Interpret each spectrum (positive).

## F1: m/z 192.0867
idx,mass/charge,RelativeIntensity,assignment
1,86.0602,43.6,C4H8NO+
2,88.0758,22.9,C4H10NO+
3,100.0758,24.1,C5H10NO+ loss of C2H4O4
4,110.0601,33.1,C6H8NO+ loss of CH6O4
5,118.0863,100.0,C5H12NO2+ loss of C2H2O3
6,128.0707,44.0,C6H10NO2+ loss of CH2O2 + H2O
7,132.0656,33.9,C5H10NO3+ loss of C2H4O2
8,133.0649,27.4,
9,146.0813,53.8,C6H12NO3+ loss of CH2O2
10,156.0657,24.2,C7H10NO3+ loss of 2 H2O
-> Tentatively CC(NC(C(=O)O)C(C)O)C(=O)O (C7H13NO5, [M+H]+). Likely class: Carboxylic acids and derivatives. Confidence 0.51. RT 1.2 min.
Structure candidates for C7H13NO5 [M+H]+, most likely first: 51% CC(NC(C(=O)O)C(C)O)C(=O)O; 14% CCC(NC(CO)C(=O)O)C(=O)O; 35% none of these

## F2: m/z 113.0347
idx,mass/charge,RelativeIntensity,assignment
1,70.0292,35.1,C3H4NO+ loss of HNCO
2,95.0241,3.6,C4H3N2O+ loss of H2O
3,96.0082,27.1,C4H2NO2+ loss of NH3
4,113.0347,100.0,C4H5N2O2+ precursor
-> Likely Uracil, O=c1cc[nH]c(=O)[nH]1 (C4H4N2O2, [M+H]+). Likely class: Diazines. Confidence 0.80. RT 1.2 min.
Structure candidates for C4H4N2O2 [M+H]+, most likely first: 80% Uracil, O=c1cc[nH]c(=O)[nH]1; 20% none of these

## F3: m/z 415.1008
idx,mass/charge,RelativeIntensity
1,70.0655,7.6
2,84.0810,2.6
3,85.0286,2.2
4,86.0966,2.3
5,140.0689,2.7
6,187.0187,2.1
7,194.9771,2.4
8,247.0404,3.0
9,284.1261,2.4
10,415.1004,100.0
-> Small ions: 86.0966 C5H12N+, 85.0286 C4H5O2+, 84.0810 C5H10N+, 70.0655 C4H8N+. Often a marker: 86.0966 (leucine or isoleucine immonium), 84.0810 (lysine or pipecolate immonium), 70.0655 (proline immonium); isomers are possible. Formula: undetermined. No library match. RT 1.3 min.

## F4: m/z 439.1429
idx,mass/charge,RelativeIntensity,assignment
1,231.0844,16.9,C8H16NaO6+
2,277.0895,28.8,C9H18NaO8+
3,439.1430,100.0,C15H28NaO13+ precursor
-> Likely formula C15H28O13 ([M+Na]+, ion C15H28NaO13+). Confidence 0.78. RT 1.3 min.

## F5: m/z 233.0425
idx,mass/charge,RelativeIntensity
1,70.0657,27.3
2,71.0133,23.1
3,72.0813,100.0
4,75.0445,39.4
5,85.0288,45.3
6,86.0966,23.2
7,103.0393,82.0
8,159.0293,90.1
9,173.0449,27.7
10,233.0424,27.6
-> Small ions: 103.0393 C4H7O3+, 85.0288 C4H5O2+, 75.0445 C3H7O2+, 72.0813 C4H10N+, 71.0133 C3H3O2+, 70.0657 C4H8N+. Often a marker: 70.0657 (proline immonium); isomers are possible. Formula: undetermined. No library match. RT 1.3 min.

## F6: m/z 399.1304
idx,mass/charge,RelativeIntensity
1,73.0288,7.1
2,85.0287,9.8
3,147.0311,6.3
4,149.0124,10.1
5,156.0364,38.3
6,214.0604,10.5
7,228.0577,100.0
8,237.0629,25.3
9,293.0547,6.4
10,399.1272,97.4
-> Small ions: 85.0287 C4H5O2+, 73.0288 C3H5O2+. Formula: undetermined. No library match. RT 1.3 min.

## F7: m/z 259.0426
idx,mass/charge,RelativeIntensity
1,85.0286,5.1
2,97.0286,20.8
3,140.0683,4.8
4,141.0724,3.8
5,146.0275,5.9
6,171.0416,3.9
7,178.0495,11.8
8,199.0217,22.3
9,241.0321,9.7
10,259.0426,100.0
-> Mass differences fit H2O to 241.0321, C2H4O2 to 199.0217. Small ions: 97.0286 C5H5O2+, 85.0286 C4H5O2+. Formula: undetermined. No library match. RT 1.3 min.

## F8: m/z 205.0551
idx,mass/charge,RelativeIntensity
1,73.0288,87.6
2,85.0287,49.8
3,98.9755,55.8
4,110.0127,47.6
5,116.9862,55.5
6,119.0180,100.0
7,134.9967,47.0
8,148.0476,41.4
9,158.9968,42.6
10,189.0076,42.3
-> Small ions: 85.0287 C4H5O2+, 73.0288 C3H5O2+. Formula: undetermined. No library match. RT 1.3 min.

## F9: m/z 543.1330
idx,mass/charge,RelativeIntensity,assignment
1,85.0286,10.7,C4H5O2+
2,97.0286,4.2,C5H5O2+
3,127.0393,5.9,C6H7O3+
4,137.0603,2.3,C8H9O2+
5,145.0498,2.9,C6H9O4+
6,184.0497,5.1,C10H9NaO2+•
7,193.0544,2.9,
8,245.0507,2.5,C6H13O10+
9,381.0799,17.6,C15H18NaO10+
10,543.1332,100.0,C21H28NaO15+ precursor
-> Best ion formula, uncertain: C21H28NaO15+. A better scan would help confirm this. Confidence 0.66. RT 1.3 min.

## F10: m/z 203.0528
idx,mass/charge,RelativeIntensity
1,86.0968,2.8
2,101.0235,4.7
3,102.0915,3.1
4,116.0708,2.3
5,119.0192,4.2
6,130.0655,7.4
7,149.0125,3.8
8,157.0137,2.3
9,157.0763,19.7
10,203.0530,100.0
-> Small ions: 157.0763 C10H9N2+, 157.0137 C6H5O5+, 130.0655 C9H8N+. Often a marker: 130.0655 (indole methylene); isomers are possible. Formula: undetermined. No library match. RT 1.4 min.

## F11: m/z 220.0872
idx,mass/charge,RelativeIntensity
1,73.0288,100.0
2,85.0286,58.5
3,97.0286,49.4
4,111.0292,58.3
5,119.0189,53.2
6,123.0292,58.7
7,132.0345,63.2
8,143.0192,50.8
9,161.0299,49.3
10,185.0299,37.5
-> Formula: undetermined. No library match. RT 1.4 min.

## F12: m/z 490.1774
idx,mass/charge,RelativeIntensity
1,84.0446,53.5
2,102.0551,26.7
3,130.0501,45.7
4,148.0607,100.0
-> Reads as magnesium adduct ion (MgC17H30N4O11+). Confidence 0.56. RT 1.4 min.

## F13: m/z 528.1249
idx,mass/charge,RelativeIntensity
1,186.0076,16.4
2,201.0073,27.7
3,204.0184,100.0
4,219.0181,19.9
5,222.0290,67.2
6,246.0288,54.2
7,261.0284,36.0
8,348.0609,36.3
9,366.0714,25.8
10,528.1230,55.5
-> Mass differences fit C6H10O5 to 366.0714, C6H12O6 to 348.0609, C12H20O10 to 204.0184. Candidate ion formulas, none certain: C15H32NO15P2+, score 0.19. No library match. RT 1.4 min.

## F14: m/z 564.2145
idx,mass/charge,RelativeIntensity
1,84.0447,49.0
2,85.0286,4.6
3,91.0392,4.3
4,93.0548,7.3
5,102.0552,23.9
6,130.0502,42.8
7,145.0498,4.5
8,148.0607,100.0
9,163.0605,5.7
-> Small ions: 163.0605 C6H11O5+, 130.0502 C5H8NO3+, 102.0552 C4H8NO2+, 93.0548 C3H9O3+, 84.0447 C4H6NO+. Often a marker: 84.0447 (glutamate or glutamine fragment); isomers are possible. Formula: undetermined. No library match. RT 1.4 min.

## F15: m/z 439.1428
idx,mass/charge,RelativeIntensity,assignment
1,231.0845,17.2,C8H16NaO6+
2,277.0896,30.4,C9H18NaO8+
3,439.1432,100.0,C15H28NaO13+ precursor
-> Likely formula C15H28O13 ([M+Na]+, ion C15H28NaO13+). Confidence 0.78. RT 1.4 min.

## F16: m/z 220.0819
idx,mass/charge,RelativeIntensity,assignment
1,84.0447,78.4,C4H6NO+
2,85.0287,31.8,C4H5O2+
3,110.0602,37.0,C6H8NO+
4,126.0552,34.4,C6H8NO2+ loss of C2H6O4
5,128.0708,36.3,C6H10NO2+ loss of C2H4O4
6,130.0501,35.5,C5H8NO3+ loss of C3H6O3
7,138.0553,100.0,C7H8NO2+ loss of CH6O4
8,156.0659,99.5,C7H10NO3+ loss of CH2O2 + H2O
9,174.0765,83.4,C7H12NO4+ loss of CH2O2
10,184.0609,58.4,C8H10NO4+ loss of 2 H2O
-> Likely formula C8H13NO6 ([M+H]+, ion C8H14NO6+). Likely class: Carboxylic acids and derivatives. Confidence 0.87. RT 1.4 min.

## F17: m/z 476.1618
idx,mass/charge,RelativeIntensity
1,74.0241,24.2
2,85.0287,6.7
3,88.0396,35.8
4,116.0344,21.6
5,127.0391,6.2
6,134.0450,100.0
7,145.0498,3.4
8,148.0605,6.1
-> Small ions: 127.0391 C6H7O3+, 116.0344 C4H6NO3+, 88.0396 C3H6NO2+, 85.0287 C4H5O2+, 74.0241 C2H4NO2+. Formula: undetermined. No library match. RT 1.5 min.

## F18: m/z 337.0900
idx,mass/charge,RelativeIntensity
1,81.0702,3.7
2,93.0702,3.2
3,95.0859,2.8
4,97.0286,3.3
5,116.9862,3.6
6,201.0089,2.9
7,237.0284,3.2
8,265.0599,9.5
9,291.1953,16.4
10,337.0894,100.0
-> Best ion formula, uncertain: C14H18NaO8+. This spectrum alone may not be enough to confirm it. RT 1.5 min.

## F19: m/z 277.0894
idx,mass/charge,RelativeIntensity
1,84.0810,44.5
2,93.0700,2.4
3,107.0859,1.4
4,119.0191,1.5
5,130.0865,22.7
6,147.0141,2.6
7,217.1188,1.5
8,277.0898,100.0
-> Small ions: 130.0865 C6H12NO2+, 93.0700 C7H9+, 84.0810 C5H10N+. Often a marker: 84.0810 (lysine or pipecolate immonium); isomers are possible. Formula: undetermined. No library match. RT 1.5 min.

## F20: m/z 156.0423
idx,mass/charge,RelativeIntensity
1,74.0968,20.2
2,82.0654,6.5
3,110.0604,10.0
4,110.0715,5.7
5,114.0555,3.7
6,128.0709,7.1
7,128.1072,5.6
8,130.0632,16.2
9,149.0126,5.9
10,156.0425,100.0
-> Formula: undetermined. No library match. RT 1.5 min.

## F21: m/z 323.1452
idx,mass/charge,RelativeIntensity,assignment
1,88.0395,25.9,C3H6NO2+
2,114.0552,20.4,C5H8NO2+
3,142.0866,20.2,C7H12NO2+
4,146.0815,16.1,C6H12NO3+
5,158.0815,17.6,C7H12NO3+
6,186.0765,100.0,C8H12NO4+
7,204.0871,22.2,C8H14NO5+
8,211.1082,76.0,C10H15N2O3+
9,269.1135,66.3,C12H17N2O5+ loss of 3 H2O
10,305.1340,21.3,C12H21N2O7+ loss of H2O
-> Tentatively avenic acid A, O=C(O)C(O)CCNC(CCNC(CCO)C(=O)O)C(=O)O (C12H22N2O8, [M+H]+). Likely class: Carboxylic acids and derivatives. Confidence 0.51. RT 1.6 min.
Structure candidates for C12H22N2O8 [M+H]+, most likely first: 51% avenic acid A, O=C(O)C(O)CCNC(CCNC(CCO)C(=O)O)C(=O)O; 10% CC(O)C(NCCC(NCCC(O)C(=O)O)C(=O)O)C(=O)O; 39% none of these

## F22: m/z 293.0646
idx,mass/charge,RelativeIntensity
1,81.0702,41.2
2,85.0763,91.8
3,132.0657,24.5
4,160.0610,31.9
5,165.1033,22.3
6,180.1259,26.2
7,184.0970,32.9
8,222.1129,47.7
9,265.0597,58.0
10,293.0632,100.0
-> Small ions: 132.0657 C5H10NO3+, 85.0763 C4H9N2+, 81.0702 C6H9+. Formula: undetermined. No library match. RT 1.6 min.

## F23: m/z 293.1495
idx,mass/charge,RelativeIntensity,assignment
1,81.0702,35.1,C6H9+
2,85.0763,100.0,C4H9N2+
3,109.0650,22.8,C7H9O+
4,137.0965,25.6,C9H13O+
5,165.1028,25.7,C9H13N2O+
6,180.1261,30.2,C10H16N2O+•
7,184.0972,34.6,C9H14NO3+
8,193.0864,23.7,C11H13O3+
9,222.1131,50.1,C12H16NO3+ loss of C3H5NO
10,293.1495,59.1,C15H21N2O4+ precursor
-> Best ion formula, uncertain: C15H21N2O4+. Confidence 0.63. RT 1.6 min.

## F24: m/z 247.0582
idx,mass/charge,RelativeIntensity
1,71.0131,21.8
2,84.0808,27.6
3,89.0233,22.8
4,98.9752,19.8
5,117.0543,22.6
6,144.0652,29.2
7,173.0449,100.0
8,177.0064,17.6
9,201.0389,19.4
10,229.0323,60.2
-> Small ions: 144.0652 C6H10NO3+, 117.0543 C5H9O3+, 89.0233 C3H5O3+, 84.0808 C5H10N+, 71.0131 C3H3O2+. Often a marker: 84.0808 (lysine or pipecolate immonium); isomers are possible. Formula: undetermined. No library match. RT 1.7 min.

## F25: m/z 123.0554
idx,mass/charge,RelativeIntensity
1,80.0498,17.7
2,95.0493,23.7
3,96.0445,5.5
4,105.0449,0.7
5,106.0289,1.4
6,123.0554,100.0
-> Likely Nicotinamide, NC(=O)c1cccnc1 (C6H6N2O, [M+H]+). RT 1.7 min.

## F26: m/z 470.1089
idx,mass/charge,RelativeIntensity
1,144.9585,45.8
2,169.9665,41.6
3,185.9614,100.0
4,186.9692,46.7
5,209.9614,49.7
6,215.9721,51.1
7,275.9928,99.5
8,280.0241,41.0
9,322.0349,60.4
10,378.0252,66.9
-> Reads as iron adduct ion (FeC16H30O12+). Confidence 0.87. RT 1.7 min.

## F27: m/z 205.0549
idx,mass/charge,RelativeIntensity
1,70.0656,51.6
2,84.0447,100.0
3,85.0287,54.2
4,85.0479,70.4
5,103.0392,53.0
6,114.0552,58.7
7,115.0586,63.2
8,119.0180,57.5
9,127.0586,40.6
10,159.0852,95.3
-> Small ions: 103.0392 C4H7O3+, 85.0287 C4H5O2+. Formula: undetermined. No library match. RT 1.7 min.

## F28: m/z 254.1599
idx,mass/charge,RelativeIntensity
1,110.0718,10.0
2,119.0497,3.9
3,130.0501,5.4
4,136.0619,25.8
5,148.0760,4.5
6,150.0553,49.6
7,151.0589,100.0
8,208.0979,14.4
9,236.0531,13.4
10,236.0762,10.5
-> Best ion formula, uncertain: C11H20N5O2+. A better scan would help confirm this. RT 1.7 min.

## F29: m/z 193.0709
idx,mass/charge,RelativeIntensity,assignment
1,83.0495,56.2,C5H7O+
2,85.0399,34.3,
3,95.0494,81.2,C6H7O+ loss of CH6O5
4,105.0701,40.3,
5,111.0443,81.2,C6H7O2+ loss of CH6O4
6,129.0549,72.9,C6H9O3+ loss of CH2O2 + H2O
7,133.0648,29.2,
8,139.0394,32.5,C7H7O3+ loss of 3 H2O
9,161.0601,29.7,
10,175.0507,100.0,
-> Tentatively Quinic acid, O=C(O)C1(O)CC(O)C(O)C(O)C1 (C7H12O6, [M+H]+). Confidence 0.53. RT 1.7 min.
Structure candidates for C7H12O6 [M+H]+, most likely first: 53% Quinic acid, O=C(O)C1(O)CC(O)C(O)C(O)C1; 47% none of these

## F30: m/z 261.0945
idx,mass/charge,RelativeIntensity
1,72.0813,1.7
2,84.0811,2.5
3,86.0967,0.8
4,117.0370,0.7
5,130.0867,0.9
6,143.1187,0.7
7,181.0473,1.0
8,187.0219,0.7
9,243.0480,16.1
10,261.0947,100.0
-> Small ions: 130.0867 C6H12NO2+, 84.0811 C5H10N+, 72.0813 C4H10N+. Often a marker: 84.0811 (lysine or pipecolate immonium); isomers are possible. Formula: undetermined. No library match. RT 1.7 min.

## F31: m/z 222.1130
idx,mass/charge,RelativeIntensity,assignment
1,91.0544,51.5,C7H7+
2,118.0415,16.4,C8H6O+•
3,119.0494,77.6,C8H7O+
4,121.0650,70.7,C8H9O+
5,135.0443,44.2,C8H7O2+ loss of C4H9NO
6,158.0816,18.0,C7H12NO3+ loss of C5H4
7,163.0394,17.5,C9H7O3+ loss of C3H9N
8,176.0920,51.6,
9,178.1230,56.1,C11H16NO+ loss of CO2
10,222.1135,100.0,C12H16NO3+ precursor
-> Likely formula C12H15NO3 ([M+H]+, ion C12H16NO3+). Confidence 0.81. RT 1.8 min.

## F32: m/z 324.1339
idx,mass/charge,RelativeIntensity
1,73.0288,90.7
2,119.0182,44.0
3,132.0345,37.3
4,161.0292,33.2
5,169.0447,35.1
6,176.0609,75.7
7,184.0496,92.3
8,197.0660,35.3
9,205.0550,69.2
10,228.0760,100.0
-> Small ions: 73.0288 C3H5O2+. Formula: undetermined. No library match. RT 1.8 min.

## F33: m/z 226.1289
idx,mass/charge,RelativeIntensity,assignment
1,85.0286,80.8,C4H5O2+
2,91.0392,39.5,C3H7O3+
3,96.0447,29.2,
4,97.0286,22.5,C5H5O2+
5,111.0053,54.5,
6,125.0711,30.9,
7,154.0478,68.8,
8,180.0639,34.9,
9,198.0740,100.0,
10,209.1286,83.4,
-> Best ion formula, uncertain: C8H20NO6+. Confidence 0.71. RT 1.8 min.

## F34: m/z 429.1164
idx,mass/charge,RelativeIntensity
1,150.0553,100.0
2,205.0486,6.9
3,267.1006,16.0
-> Best ion formula, uncertain: C20H22NaO9+. A better scan would help confirm this. Some main peaks are unassigned, so the spectrum may be mixed. RT 1.8 min.

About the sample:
Source given for the study: Solanum lycopersicum
Mass spectrometer: Q Exactive
Preparation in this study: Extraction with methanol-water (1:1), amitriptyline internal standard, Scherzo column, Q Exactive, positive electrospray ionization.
Extract: methanol-water (1:1)
Method: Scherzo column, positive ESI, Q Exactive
Material: soil
Data set: Tomato Endophyte Positive Mode
